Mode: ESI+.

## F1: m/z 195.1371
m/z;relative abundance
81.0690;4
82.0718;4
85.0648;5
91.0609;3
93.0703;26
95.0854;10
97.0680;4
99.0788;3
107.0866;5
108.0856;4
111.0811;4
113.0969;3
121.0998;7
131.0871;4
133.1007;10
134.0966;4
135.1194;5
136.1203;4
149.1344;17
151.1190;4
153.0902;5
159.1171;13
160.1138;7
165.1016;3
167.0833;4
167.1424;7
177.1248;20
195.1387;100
Ion formula C12H19O2+; adduct and structure open. A better scan would help confirm this. Estimated probability 0.98. Observed at 4.2 min.
Assigned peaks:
  195.1387 C12H19O2+ precursor
  167.1424 C11H19O+ (loss of CO)
  159.1171 C12H15+ (loss of 2 H2O)
  153.0902 C9H13O2+ (loss of C3H6)
  133.1007 C10H13+ (loss of C2H6O2)
  121.0998 C9H13+ (loss of C3H6O2)
  113.0969 C7H13O+ (loss of C5H6O)
  111.0811 C7H11O+ (loss of C5H8O)
  107.0866 C8H11+ (loss of C4H8O2)
  95.0854 C7H11+
  93.0703 C7H9+
  85.0648 C5H9O+
  81.0690 C6H9+

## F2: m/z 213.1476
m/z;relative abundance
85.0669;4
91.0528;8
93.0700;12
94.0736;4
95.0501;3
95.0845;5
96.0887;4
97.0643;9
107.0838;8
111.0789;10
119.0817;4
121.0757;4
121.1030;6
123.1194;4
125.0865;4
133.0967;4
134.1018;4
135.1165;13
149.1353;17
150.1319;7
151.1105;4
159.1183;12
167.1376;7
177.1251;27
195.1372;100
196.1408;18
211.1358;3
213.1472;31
C12H21O3+; most likely C12H20O3 as [M+H]+. No structure assigned. A better scan would help confirm this. Estimated probability 0.73. Observed at 4.2 min.
Assigned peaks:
  213.1472 C12H21O3+ precursor
  195.1372 C12H19O2+ (loss of H2O)
  151.1105 C10H15O+ (loss of C2H6O2)
  135.1165 C10H15+ (loss of C2H6O3)
  97.0643 C6H9O+
  95.0845 C7H11+
  93.0700 C7H9+
  91.0528 C7H7+

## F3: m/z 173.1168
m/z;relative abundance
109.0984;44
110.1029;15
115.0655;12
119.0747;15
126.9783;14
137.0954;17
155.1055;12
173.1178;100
C9H17O3+; most likely C9H16O3 as [M+H]+. No structure assigned. Observed at 4.2 min.

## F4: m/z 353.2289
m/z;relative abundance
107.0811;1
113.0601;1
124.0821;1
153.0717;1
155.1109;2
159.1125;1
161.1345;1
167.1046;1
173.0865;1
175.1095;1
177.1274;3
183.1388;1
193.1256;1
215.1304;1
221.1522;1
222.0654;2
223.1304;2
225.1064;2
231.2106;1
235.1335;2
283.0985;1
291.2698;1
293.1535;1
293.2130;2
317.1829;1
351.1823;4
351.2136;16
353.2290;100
Ion formula probably C20H33O5+. A better scan would help confirm this. Observed at 4.2 min.

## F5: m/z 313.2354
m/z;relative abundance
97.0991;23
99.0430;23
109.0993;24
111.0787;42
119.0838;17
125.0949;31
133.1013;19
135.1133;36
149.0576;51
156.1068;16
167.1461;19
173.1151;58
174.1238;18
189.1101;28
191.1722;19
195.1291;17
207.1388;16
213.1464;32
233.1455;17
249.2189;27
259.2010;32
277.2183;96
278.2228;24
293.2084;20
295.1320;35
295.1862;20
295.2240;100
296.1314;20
Ion formula C18H33O4+; adduct and structure open. A better scan would help confirm this. Some main peaks are unassigned, so the spectrum may be mixed. Observed at 4.2 min.

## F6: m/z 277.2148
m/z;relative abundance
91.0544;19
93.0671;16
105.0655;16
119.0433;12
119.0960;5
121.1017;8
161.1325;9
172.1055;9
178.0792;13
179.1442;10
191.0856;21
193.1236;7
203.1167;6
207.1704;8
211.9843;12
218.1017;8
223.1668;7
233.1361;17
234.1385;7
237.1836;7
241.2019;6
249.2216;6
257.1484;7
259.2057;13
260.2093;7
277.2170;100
Ion formula probably C18H29O2+. Observed at 4.2 min.

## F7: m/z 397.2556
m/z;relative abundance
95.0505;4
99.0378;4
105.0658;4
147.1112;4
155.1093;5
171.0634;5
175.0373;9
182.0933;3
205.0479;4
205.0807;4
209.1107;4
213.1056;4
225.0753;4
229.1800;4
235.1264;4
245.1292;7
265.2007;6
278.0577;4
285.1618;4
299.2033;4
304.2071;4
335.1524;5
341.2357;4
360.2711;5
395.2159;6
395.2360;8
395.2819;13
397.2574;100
Ion formula probably C20H38NaO6+. Another ion of the same compound would help confirm this. Observed at 4.2 min.

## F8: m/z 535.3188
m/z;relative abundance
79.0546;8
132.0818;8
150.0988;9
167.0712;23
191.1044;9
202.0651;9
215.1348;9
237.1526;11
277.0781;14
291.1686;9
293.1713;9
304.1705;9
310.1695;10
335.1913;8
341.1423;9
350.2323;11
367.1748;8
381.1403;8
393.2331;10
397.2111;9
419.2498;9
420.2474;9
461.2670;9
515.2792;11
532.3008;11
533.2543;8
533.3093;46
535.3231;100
Small ions: 132.0818 C9H10N+, 79.0546 C6H7+. Observed at 4.2 min.

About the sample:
Source: Homo sapiens
Acquired on: maXis
Preparation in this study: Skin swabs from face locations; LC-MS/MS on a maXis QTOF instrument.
Sample metadata: time: day 1, 8 hours after first use; treatment: Colgate facial cleanser; material: facial skin swab
Study: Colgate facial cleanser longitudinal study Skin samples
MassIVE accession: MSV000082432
